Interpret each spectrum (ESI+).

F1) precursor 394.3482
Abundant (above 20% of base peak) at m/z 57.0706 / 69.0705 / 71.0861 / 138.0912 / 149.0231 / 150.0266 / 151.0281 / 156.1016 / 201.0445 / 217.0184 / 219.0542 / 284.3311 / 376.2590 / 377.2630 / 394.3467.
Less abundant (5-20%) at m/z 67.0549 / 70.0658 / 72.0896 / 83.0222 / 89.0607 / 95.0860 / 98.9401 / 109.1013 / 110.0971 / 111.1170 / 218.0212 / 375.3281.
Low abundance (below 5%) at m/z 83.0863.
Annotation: Small ions: 138.0912 C8H12NO+, 111.1170 C8H15+, 110.0971 C7H12N+, 109.1013 C8H13+, 95.0860 C7H11+, 71.0861 C5H11+, 70.0658 C4H8N+, 69.0705 C5H9+, 67.0549 C5H7+. Elutes at 6.7 min.

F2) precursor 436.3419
Abundant (above 20% of base peak) at m/z 149.0232 [C8H5O3+].
Less abundant (5-20%) at m/z 57.0707 [C4H9+] / 71.0862 [C5H11+] / 167.0338 [C8H7O4+] / 279.1600 [C16H23O4+].
Low abundance (below 5%) at m/z 92.0203 / 113.1326 / 150.0271 / 391.2829.
Annotation: Likely formula C26H42O4 ([M+NH4]+, ion C26H46NO4+). Confidence 0.92. Elutes at 6.7 min.
Possible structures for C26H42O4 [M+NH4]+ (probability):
11% Dinonyl phthalate, CCCCCCCCCOC(=O)c1ccccc1C(=O)OCCCCCCCCC
5% Octyl decyl phthalate, CCCCCCCCCCOC(=O)c1ccccc1C(=O)OCCCCCCCC
4% 1-O-heptyl 2-O-undecyl benzene-1,2-dicarboxylate, CCCCCCCCCCCOC(=O)c1ccccc1C(=O)OCCCCCCC
3% bis(2-ethylheptyl) benzene-1,2-dicarboxylate, CCCCCC(CC)COC(=O)c1ccccc1C(=O)OCC(CC)CCCCC
77% something else

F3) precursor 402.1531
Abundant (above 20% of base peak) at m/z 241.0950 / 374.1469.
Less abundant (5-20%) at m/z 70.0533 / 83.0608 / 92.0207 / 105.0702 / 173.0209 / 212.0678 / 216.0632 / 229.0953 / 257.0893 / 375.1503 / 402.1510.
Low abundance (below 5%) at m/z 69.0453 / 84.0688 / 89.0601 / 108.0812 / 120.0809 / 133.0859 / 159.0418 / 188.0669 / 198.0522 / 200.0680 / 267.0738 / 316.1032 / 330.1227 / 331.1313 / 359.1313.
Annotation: Small ions: 105.0702 C8H9+, 83.0608 C4H7N2+. Elutes at 6.7 min.

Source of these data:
Species: Homo sapiens
MS platform: Q-Exactive MS
Study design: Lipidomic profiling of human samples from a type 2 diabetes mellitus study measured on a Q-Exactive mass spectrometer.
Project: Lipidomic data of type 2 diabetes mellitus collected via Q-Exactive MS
